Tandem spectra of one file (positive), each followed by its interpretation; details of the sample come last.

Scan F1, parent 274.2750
Big peaks [>50%]: [274.275 [C16H36NO2+ (precursor)]]
Mid-size peaks [10-50%]: [256.263 [C16H34NO+ loss of H2O]]
Small peaks [<10%]: [102.090 [C5H12NO+ loss of C11H24O],106.085 [C4H12NO2+ loss of C12H24],117.071,118.053,119.084,146.065,158.060,161.104,166.052,179.223,190.094,197.099,212.125,212.237 [C14H30N+ loss of C2H6O2],229.046,230.248 [C14H32NO+ loss of C2H4O],250.784,256.303,257.262,258.272]
Call: Best ion formula, uncertain: C16H36NO2+. Elutes at 421 s.
Chance of each structure: Palmitic acid, CCCCCCCCCCCCCCCC(=O)O as [M+NH4]+: 12% | Lauryldiethanolamine, CCCCCCCCCCCCN(CCO)CCO as [M+H]+: 3% | none of these: 85%

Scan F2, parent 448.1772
Big peaks [>50%]: [121.065 [C8H9O+],282.113 [C17H16NO3+ loss of C9H10O3]]
Mid-size peaks [10-50%]: [107.050 [C7H7O+],147.079 [C10H11O+],149.060 [C9H9O2+],175.064,266.082 [C16H12NO3+ loss of C10H14O3],283.116,284.094 [C16H14NO4+ loss of C10H12O2],300.123 [C17H18NO4+ loss of C9H8O2],430.168 [C26H24NO5+ loss of H2O],448.178 [C26H26NO6+ (precursor)]]
Small peaks [<10%]: [106.068,108.052,109.099,122.068,157.103,174.057 [C10H8NO2+],240.106,254.116 [C16H16NO2+ loss of C10H10O4],301.125,431.170]
Call: Ion C26H26NO6+, likely [M+H]+ of C26H25NO6; structure open. Elutes at 429 s.

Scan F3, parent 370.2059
Big peaks [>50%]: [132.012 [C4H6NO2S+],205.081,310.184 [C17H28NO2S+ loss of C2H4O2]]
Mid-size peaks [10-50%]: [93.069 [C7H9+],116.071 [C5H10NO2+],123.115 [C9H15+],141.071 [C11H9+],145.101 [C11H13+],159.120 [C9H19S+],187.148 [C14H19+ loss of C5H13NO4S],189.163 [C14H21+ loss of C5H11NO4S],199.109,215.065,264.176,288.116,308.085,311.192,316.106,324.202 [C18H30NO2S+ loss of CH2O2],350.094,355.264,368.109]
Call: Best ion formula, uncertain: C19H32NO4S+. A better scan would help confirm this. Elutes at 429 s.

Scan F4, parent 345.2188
Big peaks [>50%]: [284.200 [C19H26NO+ loss of CH3NO2],285.196 [C18H25N2O+ loss of C2H4O2]]
Mid-size peaks [10-50%]: [146.061 [C9H8NO+ loss of C11H21NO2],147.054 [C8H7N2O+ loss of C12H22O2],161.070 [C9H9N2O+ loss of C11H20O2],162.055 [C9H8NO2+ loss of C11H21NO],170.057,184.076 [C12H10NO+ loss of C8H19NO2],185.076,187.086 [C11H11N2O+ loss of C9H18O2],198.093 [C13H12NO+ loss of C7H17NO2],201.066 [C11H9N2O2+ loss of C9H20O],206.066,216.067 [C12H10NO3+ loss of C8H19N],219.077 [C11H11N2O3+ loss of C9H18],240.234,286.202,345.218 [C20H29N2O3+ (precursor)]]
Small peaks [<10%]: [118.066 [C8H8N+],160.064,172.076 [C11H10NO+ loss of C9H19NO2],188.096]
Call: Best ion formula, uncertain: C20H29N2O3+. A better scan would help confirm this. Elutes at 437 s.

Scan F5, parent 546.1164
Big peaks [>50%]: [510.096 [C27H16N3O8+ loss of 2 H2O],528.105 [C27H18N3O9+ loss of H2O]]
Mid-size peaks [10-50%]: [331.071,349.082,467.089 [C26H15N2O7+ loss of CH5NO3],492.083 [C27H14N3O7+ loss of 3 H2O],493.088,511.097,529.107,530.109,546.115 [C27H20N3O10+ (precursor)]]
Small peaks [<10%]: [159.117,162.112,337.253,375.060 [C20H11N2O6+ loss of C7H9NO4],436.091 [C25H14N3O5+ loss of C2H6O5],438.073,456.087,464.088 [C26H14N3O6+ loss of CH6O4],482.104,490.298,512.096]
Call: Best ion formula, uncertain: C27H20N3O10+. A better scan would help confirm this. Elutes at 448 s.

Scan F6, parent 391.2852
Big peaks [>50%]: [147.117 [C11H15+],161.132 [C12H17+],201.165 [C15H21+ loss of C9H18O4],215.180 [C16H23+ loss of C8H16O4],309.258 [C23H33+ loss of CH6O4],327.269 [C23H35O+ loss of CH2O2 + H2O],355.263 [C24H35O2+ loss of 2 H2O]]
Mid-size peaks [10-50%]: [119.086 [C9H11+],121.101 [C9H13+],133.102 [C10H13+],145.100 [C11H13+],149.132 [C11H17+],159.116 [C12H15+],173.134 [C13H17+],187.148 [C14H19+],199.147 [C15H19+ loss of C9H20O4],213.166 [C16H21+ loss of C8H18O4],227.142,227.179 [C17H23+ loss of C7H16O4],310.262,319.247,337.252 [C24H33O+ loss of 3 H2O]]
Call: Ion C24H39O4+, likely [M+H]+ of C24H38O4; structure open. Likely class: Steroids and steroid derivatives. Elutes at 453 s.
Chance of each structure for C24H38O4 [M+H]+: 3alpha,12beta-Dihydroxy-5beta-chol-9(11)-en-24-oic Acid, CC(CCC(=O)O)C1CCC2C3CCC4CC(O)CCC4(C)C3=CC(O)C12C: 30% | 7beta-Hydroxy-12-oxo-5beta-cholan-24-oic Acid, CC(CCC(=O)O)C1CCC2C3C(O)CC4CCCCC4(C)C3CC(=O)C12C: 8% | 3a,7k-chenodeoxy-cholic-acid, CC(CCC(=O)O)C1CCC2C3C(=O)CC4CC(O)CCC4(C)C3CCC12C: 5% | CC(CC(O)C(=O)O)C1CCC2C3CCC4CCCCC4(C)C3CC(=O)C12C: 4% | none of these: 53%

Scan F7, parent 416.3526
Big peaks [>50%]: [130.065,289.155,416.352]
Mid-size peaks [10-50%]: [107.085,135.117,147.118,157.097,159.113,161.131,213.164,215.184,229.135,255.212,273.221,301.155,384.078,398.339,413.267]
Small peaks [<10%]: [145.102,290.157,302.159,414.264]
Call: Best ion formula, uncertain: C27H46NO2+. Elutes at 455 s.

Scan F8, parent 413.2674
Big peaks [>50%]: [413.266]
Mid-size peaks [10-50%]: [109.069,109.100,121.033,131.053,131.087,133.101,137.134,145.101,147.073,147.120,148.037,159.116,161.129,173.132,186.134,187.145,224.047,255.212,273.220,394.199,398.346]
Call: Best ion formula, uncertain: C24H38NaO4+. A better scan would help confirm this. Some main peaks are unassigned, so the spectrum may be mixed. Elutes at 455 s.

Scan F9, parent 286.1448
Big peaks [>50%]: [201.055 [C12H9O3+ loss of C5H11N]]
Mid-size peaks [10-50%]: [115.054 [C9H7+ loss of C8H13NO3],135.043 [C8H7O2+ loss of C9H13NO],143.051 [C10H7O+ loss of C7H13NO2],171.045 [C11H7O2+ loss of C6H13NO],173.065,202.058,286.144 [C17H20NO3+ (precursor)]]
Small peaks [<10%]: [109.101 [C8H13+ loss of C9H7NO3],112.994,120.099,134.178,136.046,144.059,145.059,151.097,158.109,166.067,172.049,203.056,219.050,225.125 [C16H17O+ loss of CH3NO2]]
Call: Best ion formula, uncertain: C17H20NO3+. A better scan would help confirm this. Elutes at 458 s.

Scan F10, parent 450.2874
Big peaks [>50%]: [121.103 [C9H13+],136.038 [C7H6NO2+],154.048 [C7H8NO3+],318.173 [C18H24NO4+ loss of C7H16O2],322.166 [C17H24NO5+ loss of C8H16O],336.181 [C18H26NO5+ loss of C7H14O]]
Mid-size peaks [10-50%]: [133.102 [C10H13+],147.118 [C11H15+],159.118 [C12H15+],199.153,204.101 [C12H14NO2+],218.117 [C13H16NO2+],222.115 [C12H16NO3+],236.127 [C13H18NO3+],271.208 [C19H27O+ loss of C6H13NO5],286.146,304.153 [C17H22NO4+ loss of C8H18O2],305.162,396.255 [C25H34NO3+ loss of 3 H2O],397.250,414.262 [C25H36NO4+ loss of 2 H2O],432.279 [C25H38NO5+ loss of H2O]]
Call: Best ion formula, uncertain: C25H40NO6+. Elutes at 460 s.

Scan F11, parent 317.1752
Big peaks [>50%]: [179.071 [C10H11O3+ loss of C9H14O]]
Mid-size peaks [10-50%]: [105.071 [C8H9+],133.066 [C9H9O+ loss of C10H16O3],134.073,135.077,138.107,149.098 [C10H13O+ loss of C9H12O3],151.077 [C9H11O2+ loss of C10H14O2],161.061 [C10H9O2+ loss of C9H16O2],162.067,175.113 [C12H15O+ loss of C7H10O3],180.077,181.021,187.110 [C13H15O+ loss of C6H10O3],219.100 [C13H15O3+ loss of C6H10O],299.161 [C19H23O3+ loss of H2O],300.159,317.175 [C19H25O4+ (precursor)]]
Small peaks [<10%]: [147.082 [C10H11O+ loss of C9H14O3],159.125,199.102,301.156]
Call: Best ion formula, uncertain: C19H25O4+. Elutes at 461 s.

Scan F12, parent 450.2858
Big peaks [>50%]: [304.155 [C17H22NO4+ loss of C8H18O2],322.166 [C17H24NO5+ loss of C8H16O]]
Mid-size peaks [10-50%]: [136.041 [C7H6NO2+],232.135 [C14H18NO2+],250.145 [C14H20NO3+],286.144,305.161,323.168]
Small peaks [<10%]: [154.050 [C7H8NO3+],166.049 [C8H8NO3+],189.162 [C14H21+],201.166 [C15H21+],218.118 [C13H16NO2+],233.136,236.128 [C13H18NO3+],251.146,258.150 [C16H20NO2+ loss of C9H20O4],276.159 [C16H22NO3+ loss of C9H18O3],287.147,306.164,414.261 [C25H36NO4+ loss of 2 H2O],432.279 [C25H38NO5+ loss of H2O]]
Call: Best ion formula, uncertain: C25H40NO6+. A better scan would help confirm this. Elutes at 465 s.

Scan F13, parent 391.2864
Big peaks [>50%]: [145.102 [C11H13+],309.258 [C23H33+ loss of CH6O4],355.265 [C24H35O2+ loss of 2 H2O]]
Mid-size peaks [10-50%]: [133.102 [C10H13+],147.117 [C11H15+],149.134 [C11H17+],159.116 [C12H15+],161.133 [C12H17+],171.116 [C13H15+],173.135,185.132 [C14H17+],187.148 [C14H19+],199.149 [C15H19+ loss of C9H20O4],201.165 [C15H21+ loss of C9H18O4],213.165 [C16H21+ loss of C8H18O4],215.180 [C16H23+ loss of C8H16O4],227.180 [C17H23+ loss of C7H16O4],245.153 [C16H21O2+ loss of C8H18O2],310.263,319.242 [C24H31+ loss of H8O4],337.253 [C24H33O+ loss of 3 H2O],356.269]
Call: [M+H]+ of C24H38O4; best candidate, uncertain: 12-Ketolithocholic acid, CC(CCC(=O)O)C1CCC2C3CCC4CC(O)CCC4(C)C3CC(=O)C12C. Likely class: Steroids and steroid derivatives. Elutes at 472 s.
Chance of each structure for C24H38O4 [M+H]+: 12-Ketolithocholic acid, CC(CCC(=O)O)C1CCC2C3CCC4CC(O)CCC4(C)C3CC(=O)C12C: 56% | CC(CC(O)C(=O)O)C1CCC2C3CCC4CCCCC4(C)C3CC(=O)C12C: 5% | 7beta-Hydroxy-12-oxo-5beta-cholan-24-oic Acid, CC(CCC(=O)O)C1CCC2C3C(O)CC4CCCCC4(C)C3CC(=O)C12C: 4% | none of these: 35%

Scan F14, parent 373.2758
Big peaks [>50%]: [119.083,145.102 [C11H13+],147.118 [C11H15+],161.135,357.283]
Mid-size peaks [10-50%]: [105.068 [C8H9+],117.038,133.099 [C10H13+],135.117 [C10H15+],143.087 [C11H11+],148.118,149.134 [C11H17+],159.119,175.148 [C13H19+ loss of C11H18O3],201.162 [C15H21+ loss of C9H16O3],215.177 [C16H23+ loss of C8H14O3],225.172,247.166,255.170,309.259 [C23H33+ loss of CH2O2 + H2O],311.273 [C23H35+ loss of CH2O3],339.270]
Call: Best ion formula, uncertain: C24H37O3+. Elutes at 473 s.

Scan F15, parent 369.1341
Big peaks [>50%]: [145.029 [C9H5O2+],177.055 [C10H9O3+ feruloyl acylium]]
Mid-size peaks [10-50%]: [117.034 [C8H5O+],149.060 [C9H9O2+ from *C=Cc1ccc(O)c(OC)c1],161.060 [C10H9O2+],178.060,253.088 [C16H13O3+ loss of C5H8O3],268.264,285.113 [C17H17O4+ loss of C4H4O2]]
Small peaks [<10%]: [134.039,136.052,137.059 [C8H9O2+],146.035,149.133,151.075 [C9H11O2+ from *C=Cc1ccc(O)c(OC)c1],162.067,163.039,176.049,219.064 [C12H11O4+ from *C(=O)CC(=O)C=Cc1ccc(O)c(OC)c1],225.090,254.091,286.115]
Call: [M+H]+ of C21H20O6, probably curcumin, COc1cc(C=CC(=O)CC(=O)C=Cc2ccc(O)c(OC)c2)ccc1O. Elutes at 477 s.
Chance of each structure for C21H20O6 [M+H]+: curcumin, COc1cc(C=CC(=O)CC(=O)C=Cc2ccc(O)c(OC)c2)ccc1O: 83% | none of these: 17%

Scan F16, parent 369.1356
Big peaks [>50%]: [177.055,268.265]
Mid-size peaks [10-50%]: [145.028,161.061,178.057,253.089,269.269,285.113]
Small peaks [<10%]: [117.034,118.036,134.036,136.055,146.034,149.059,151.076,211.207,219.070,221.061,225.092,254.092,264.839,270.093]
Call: Ion formula C21H21O6+; adduct and structure open. Some main peaks are unassigned, so the spectrum may be mixed. Elutes at 481 s.

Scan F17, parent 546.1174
Big peaks [>50%]: [510.096 [C27H16N3O8+ loss of 2 H2O],528.106 [C27H18N3O9+ loss of H2O]]
Mid-size peaks [10-50%]: [331.072,492.083 [C27H14N3O7+ loss of 3 H2O],511.099,529.109,546.118 [C27H20N3O10+ (precursor)]]
Small peaks [<10%]: [147.117,154.050 [C7H8NO3+],349.080,355.276,424.098,464.088 [C26H14N3O6+ loss of CH6O4],465.095 [C23H17N2O9+ loss of C4H3NO],467.091 [C26H15N2O7+ loss of CH5NO3],482.103,485.101 [C26H17N2O8+ loss of CH3NO2],493.086,494.084,512.096,530.386,543.321]
Call: Ion C27H20N3O10+, likely [M+H]+ of C27H19N3O10; structure open. A better scan would help confirm this. Elutes at 482 s.
Chance of each structure for C27H19N3O10 [M+H]+: O=C(O)c1cc(N=C2C=C(Nc3ccc(O)c(C(=O)O)c3)C(=Nc3ccc(O)c(C(=O)O)c3)C=C2O)ccc1O: 13% | none of these: 87%

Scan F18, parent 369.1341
Big peaks [>50%]: [145.028 [C9H5O2+],177.055 [C10H9O3+ loss of C11H12O3],268.265]
Mid-size peaks [10-50%]: [117.034 [C8H5O+],136.052,161.060 [C10H9O2+],178.058,193.066 [C14H9O+ loss of C7H12O5],269.273,285.116]
Small peaks [<10%]: [119.085 [C9H11+],137.064,143.049 [C10H7O+],146.034,149.059 [C9H9O2+],151.037,175.077 [C11H11O2+ loss of C10H10O4],219.072,221.057 [C15H9O2+ loss of C6H12O4],225.091 [C15H13O2+ loss of C6H8O4],253.091,254.092]
Call: Ion formula C21H21O6+; adduct and structure open. Elutes at 489 s.

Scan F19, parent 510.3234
Big peaks [>50%]: [236.092 [C12H14NO4+],339.269 [C24H35O+ loss of C7H9NO4],492.314 [C31H42NO4+ loss of H2O]]
Mid-size peaks [10-50%]: [119.085 [C9H11+],121.101 [C9H13+],135.118 [C10H15+],136.039 [C7H6NO2+],147.116 [C11H15+],149.133 [C11H17+],154.051 [C7H8NO3+],161.132 [C12H17+],175.149 [C13H19+],187.149 [C14H19+],201.164 [C15H21+],215.179 [C16H23+],218.082 [C12H12NO3+],243.173 [C17H23O+],243.212 [C18H27+],250.107 [C13H16NO4+],321.258 [C24H33+ loss of C7H11NO5],340.273,493.317]
Call: Best ion formula, uncertain: C31H44NO5+. Elutes at 490 s.
Chance of each structure for C31H45NO6 [M+H-H2O]+: CC(CCC(=O)Nc1ccc(O)c(C(=O)O)c1)C1CCC2C3CCC4CC(O)CCC4(C)C3CC(O)C12C (in silico): 19% | none of these: 81%

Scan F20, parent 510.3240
Big peaks [>50%]: [201.164 [C15H21+],236.093 [C12H14NO4+],339.270 [C24H35O+ loss of C7H9NO4],492.312 [C31H42NO4+ loss of H2O]]
Mid-size peaks [10-50%]: [121.102 [C9H13+],133.101 [C10H13+],135.117 [C10H15+],136.040 [C7H6NO2+],147.117 [C11H15+],149.134 [C11H17+],154.050 [C7H8NO3+],159.117 [C12H15+],161.133 [C12H17+],173.132 [C13H17+],187.149 [C14H19+],215.180 [C16H23+],218.081 [C12H12NO3+],229.196 [C17H25+],243.211 [C18H27+],321.259 [C24H33+ loss of C7H11NO5],340.273,493.314]
Call: Best ion formula, uncertain: C31H44NO5+. Elutes at 492 s.

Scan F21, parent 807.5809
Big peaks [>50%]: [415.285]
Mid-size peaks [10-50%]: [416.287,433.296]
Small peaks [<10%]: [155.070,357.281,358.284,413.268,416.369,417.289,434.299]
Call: Best ion formula, uncertain: C48H80NaO8+. A better scan would help confirm this. Elutes at 503 s.

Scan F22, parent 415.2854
Big peaks [>50%]: [415.286 [C24H40NaO4+ (precursor)]]
Mid-size peaks [10-50%]: [119.086 [C9H11+],357.282 [C24H37O2+ loss of H3NaO2]]
Small peaks [<10%]: [120.088,122.103,131.085,135.081 [C9H11O+],147.118 [C11H15+],149.133 [C11H17+],161.131,177.126,185.131,201.163,221.150 [C12H22NaO2+ loss of C12H18O2],229.157,243.213 [C18H27+ loss of C6H13NaO4],261.185,275.205,322.262,358.284,359.286,413.236]
Call: Tentatively ChenoDeoxyCholic acid, CC(CCC(=O)O)C1CCC2C3C(O)CC4CC(O)CCC4(C)C3CCC12C or a related isomer (C24H40O4, [M+Na]+). Likely class: Steroids and steroid derivatives. Elutes at 504 s.

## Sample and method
Species: Homo sapiens
Acquired on: maXis
Study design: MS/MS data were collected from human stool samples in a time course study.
Material: stool
Method: maXis instrument, MS/MS
Study: Human Stool Study from Human Stool
